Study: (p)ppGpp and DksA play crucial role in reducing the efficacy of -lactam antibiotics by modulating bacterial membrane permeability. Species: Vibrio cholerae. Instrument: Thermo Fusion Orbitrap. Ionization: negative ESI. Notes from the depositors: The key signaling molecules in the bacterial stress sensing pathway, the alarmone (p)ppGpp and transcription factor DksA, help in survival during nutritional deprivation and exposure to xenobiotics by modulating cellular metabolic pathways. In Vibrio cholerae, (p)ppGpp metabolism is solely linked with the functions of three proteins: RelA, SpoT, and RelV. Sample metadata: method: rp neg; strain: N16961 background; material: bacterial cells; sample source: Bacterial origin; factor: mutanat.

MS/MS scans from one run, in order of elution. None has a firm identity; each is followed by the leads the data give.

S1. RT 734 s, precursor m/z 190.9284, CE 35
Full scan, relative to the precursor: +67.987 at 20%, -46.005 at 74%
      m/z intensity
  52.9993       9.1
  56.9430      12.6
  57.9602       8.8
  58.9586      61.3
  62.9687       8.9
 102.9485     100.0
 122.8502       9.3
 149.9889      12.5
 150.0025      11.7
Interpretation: Likely inorganic or metal-containing ion. (p = 0.80)

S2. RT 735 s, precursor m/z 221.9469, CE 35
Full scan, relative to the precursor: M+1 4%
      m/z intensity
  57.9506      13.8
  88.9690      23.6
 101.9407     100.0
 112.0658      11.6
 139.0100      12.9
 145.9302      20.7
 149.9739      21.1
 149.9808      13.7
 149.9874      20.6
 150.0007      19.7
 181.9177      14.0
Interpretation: Likely inorganic or metal-containing ion. (p = 0.80)

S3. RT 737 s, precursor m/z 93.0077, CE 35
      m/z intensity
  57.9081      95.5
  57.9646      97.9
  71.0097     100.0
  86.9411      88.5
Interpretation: Likely inorganic or metal-containing ion. (p = 0.65)

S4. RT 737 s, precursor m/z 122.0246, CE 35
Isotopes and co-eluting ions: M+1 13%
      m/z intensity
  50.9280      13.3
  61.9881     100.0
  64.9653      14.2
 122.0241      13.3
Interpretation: Best ion formula, uncertain: C6H4NO2-. This scan alone may not settle the call. Much of the strong signal is not assigned to this ion.

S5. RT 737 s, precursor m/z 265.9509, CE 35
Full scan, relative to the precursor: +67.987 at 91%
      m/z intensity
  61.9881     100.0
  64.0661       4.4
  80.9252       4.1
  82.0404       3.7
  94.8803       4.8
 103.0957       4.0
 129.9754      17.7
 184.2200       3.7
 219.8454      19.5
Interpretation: Likely salt cluster ion: C3H3NO9Na3-. (p = 0.97)

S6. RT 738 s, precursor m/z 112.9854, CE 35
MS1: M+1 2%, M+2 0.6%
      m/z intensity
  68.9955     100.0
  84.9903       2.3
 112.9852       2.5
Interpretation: [M-H]- of C2HF3O2, probably Trifluoroacetic acid, O=C(O)C(F)(F)F. Class: Carboxylic acids and derivatives. (p = 0.81).
Chance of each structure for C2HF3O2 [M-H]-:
  Trifluoroacetic acid, O=C(O)C(F)(F)F 0.81
  not listed 0.19

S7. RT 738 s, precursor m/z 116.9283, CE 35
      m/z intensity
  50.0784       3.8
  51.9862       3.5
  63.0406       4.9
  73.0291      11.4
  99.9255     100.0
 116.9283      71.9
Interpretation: Likely inorganic or metal-containing ion. (p = 0.65)

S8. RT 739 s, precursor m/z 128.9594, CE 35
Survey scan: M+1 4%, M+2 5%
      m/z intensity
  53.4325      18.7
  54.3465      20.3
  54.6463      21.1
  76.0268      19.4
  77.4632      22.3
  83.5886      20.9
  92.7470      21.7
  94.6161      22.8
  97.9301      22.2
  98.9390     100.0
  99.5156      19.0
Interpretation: Likely inorganic or metal-containing ion. This scan alone may not settle the call. (p = 0.78)

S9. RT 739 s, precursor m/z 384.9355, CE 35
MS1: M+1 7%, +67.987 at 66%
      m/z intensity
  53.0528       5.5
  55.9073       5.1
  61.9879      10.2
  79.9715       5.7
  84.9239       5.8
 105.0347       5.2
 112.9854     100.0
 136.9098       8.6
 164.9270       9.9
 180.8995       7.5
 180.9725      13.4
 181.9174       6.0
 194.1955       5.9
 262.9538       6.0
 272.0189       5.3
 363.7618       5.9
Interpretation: Likely salt cluster ion: C6O6F9Na2-. (p = 0.94)

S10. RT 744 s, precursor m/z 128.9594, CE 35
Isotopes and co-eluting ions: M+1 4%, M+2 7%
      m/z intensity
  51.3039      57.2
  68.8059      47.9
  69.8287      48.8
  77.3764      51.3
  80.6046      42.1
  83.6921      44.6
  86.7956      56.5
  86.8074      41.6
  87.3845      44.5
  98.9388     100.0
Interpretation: Likely inorganic or metal-containing ion. This scan alone may not settle the call. (p = 0.78)

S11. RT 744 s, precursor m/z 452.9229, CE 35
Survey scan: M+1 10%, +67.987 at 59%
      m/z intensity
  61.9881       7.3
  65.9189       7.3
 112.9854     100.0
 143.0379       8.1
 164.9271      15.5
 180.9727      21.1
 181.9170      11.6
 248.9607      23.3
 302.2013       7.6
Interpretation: Likely salt cluster ion: C7H7O14Na6-. (p = 0.91)

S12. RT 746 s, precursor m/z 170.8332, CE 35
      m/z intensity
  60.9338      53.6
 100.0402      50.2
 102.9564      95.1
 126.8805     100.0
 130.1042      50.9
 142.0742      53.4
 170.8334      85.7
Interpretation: Likely inorganic or metal-containing ion. This scan alone may not settle the call. (p = 0.78)

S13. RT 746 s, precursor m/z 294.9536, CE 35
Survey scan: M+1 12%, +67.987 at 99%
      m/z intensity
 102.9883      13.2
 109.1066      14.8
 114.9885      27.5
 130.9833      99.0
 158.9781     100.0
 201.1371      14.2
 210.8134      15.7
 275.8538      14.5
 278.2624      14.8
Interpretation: Likely inorganic or metal-containing ion. (p = 0.80)

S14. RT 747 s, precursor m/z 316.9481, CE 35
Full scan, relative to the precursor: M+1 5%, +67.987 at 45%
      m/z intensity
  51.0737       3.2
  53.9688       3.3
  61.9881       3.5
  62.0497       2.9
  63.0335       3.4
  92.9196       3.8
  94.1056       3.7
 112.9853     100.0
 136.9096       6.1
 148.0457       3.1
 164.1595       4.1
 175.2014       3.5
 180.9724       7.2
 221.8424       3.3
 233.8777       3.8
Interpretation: Likely inorganic or metal-containing ion. (p = 0.80)

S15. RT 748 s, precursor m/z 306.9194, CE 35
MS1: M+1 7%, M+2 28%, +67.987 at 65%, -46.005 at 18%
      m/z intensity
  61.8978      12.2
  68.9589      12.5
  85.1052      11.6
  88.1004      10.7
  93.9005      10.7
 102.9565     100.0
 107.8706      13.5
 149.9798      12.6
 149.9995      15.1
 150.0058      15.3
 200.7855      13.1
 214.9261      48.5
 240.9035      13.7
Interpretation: Likely inorganic or metal-containing ion. (p = 0.80)

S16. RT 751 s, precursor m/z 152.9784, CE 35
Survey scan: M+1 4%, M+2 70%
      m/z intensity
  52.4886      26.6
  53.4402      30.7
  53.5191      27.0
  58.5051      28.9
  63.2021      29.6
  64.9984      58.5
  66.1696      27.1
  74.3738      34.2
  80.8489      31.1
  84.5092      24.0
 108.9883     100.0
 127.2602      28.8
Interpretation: Likely inorganic or metal-containing ion. (p = 0.80)

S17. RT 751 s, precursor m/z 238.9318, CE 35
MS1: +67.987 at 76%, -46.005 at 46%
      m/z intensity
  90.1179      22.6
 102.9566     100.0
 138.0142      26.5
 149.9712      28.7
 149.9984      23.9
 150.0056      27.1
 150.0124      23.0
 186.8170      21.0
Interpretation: Likely inorganic or metal-containing ion. This scan alone may not settle the call. (p = 0.78)

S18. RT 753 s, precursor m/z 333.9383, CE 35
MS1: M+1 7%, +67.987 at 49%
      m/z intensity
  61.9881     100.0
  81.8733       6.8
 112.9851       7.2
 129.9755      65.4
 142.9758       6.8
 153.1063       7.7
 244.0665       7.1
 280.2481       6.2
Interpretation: Likely salt cluster ion: C4H4NO11Na4-. (p = 0.94)

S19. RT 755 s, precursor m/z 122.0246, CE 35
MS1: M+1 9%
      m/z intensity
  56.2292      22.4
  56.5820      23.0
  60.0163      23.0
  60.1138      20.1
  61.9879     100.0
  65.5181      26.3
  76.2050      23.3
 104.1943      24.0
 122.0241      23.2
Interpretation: Best ion formula, uncertain: C6H4NO2-. This scan alone may not settle the call. Much of the strong signal is not assigned to this ion.

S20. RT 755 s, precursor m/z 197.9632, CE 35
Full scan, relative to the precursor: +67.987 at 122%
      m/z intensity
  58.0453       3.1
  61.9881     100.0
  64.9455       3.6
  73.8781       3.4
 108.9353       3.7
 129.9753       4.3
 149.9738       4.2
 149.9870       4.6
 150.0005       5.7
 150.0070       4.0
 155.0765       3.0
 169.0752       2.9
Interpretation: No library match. Ranked ion formulas (unconfirmed): C4H5ClNO4S- 0.14.

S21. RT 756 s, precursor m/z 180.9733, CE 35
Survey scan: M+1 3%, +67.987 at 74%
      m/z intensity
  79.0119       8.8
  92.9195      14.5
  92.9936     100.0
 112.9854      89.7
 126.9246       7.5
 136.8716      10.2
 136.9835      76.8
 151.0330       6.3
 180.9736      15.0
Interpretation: Likely inorganic or metal-containing ion. (p = 0.80)

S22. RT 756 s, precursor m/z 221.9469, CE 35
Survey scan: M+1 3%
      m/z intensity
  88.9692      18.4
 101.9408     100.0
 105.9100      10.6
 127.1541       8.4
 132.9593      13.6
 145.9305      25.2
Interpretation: Likely inorganic or metal-containing ion. (p = 0.80)

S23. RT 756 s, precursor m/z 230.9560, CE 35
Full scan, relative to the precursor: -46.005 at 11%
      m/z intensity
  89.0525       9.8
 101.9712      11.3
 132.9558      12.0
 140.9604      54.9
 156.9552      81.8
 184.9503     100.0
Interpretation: Likely inorganic or metal-containing ion. This scan alone may not settle the call. (p = 0.75)

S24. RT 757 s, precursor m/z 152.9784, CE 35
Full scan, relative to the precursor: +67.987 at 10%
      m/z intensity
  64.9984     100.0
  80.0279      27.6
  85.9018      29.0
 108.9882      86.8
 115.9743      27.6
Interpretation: Likely inorganic or metal-containing ion. This scan alone may not settle the call. (p = 0.78)

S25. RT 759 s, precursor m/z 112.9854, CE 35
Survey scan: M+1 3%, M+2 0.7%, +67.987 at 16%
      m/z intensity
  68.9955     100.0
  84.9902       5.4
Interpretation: Main product ions: 84.9902 CF3O-, 68.9955 CF3-. [M-H]- of C2HF3O2, probably Trifluoroacetic acid, O=C(O)C(F)(F)F. Class: Carboxylic acids and derivatives. (p = 0.81).
Chance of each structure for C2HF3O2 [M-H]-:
  Trifluoroacetic acid, O=C(O)C(F)(F)F 0.81
  not listed 0.19
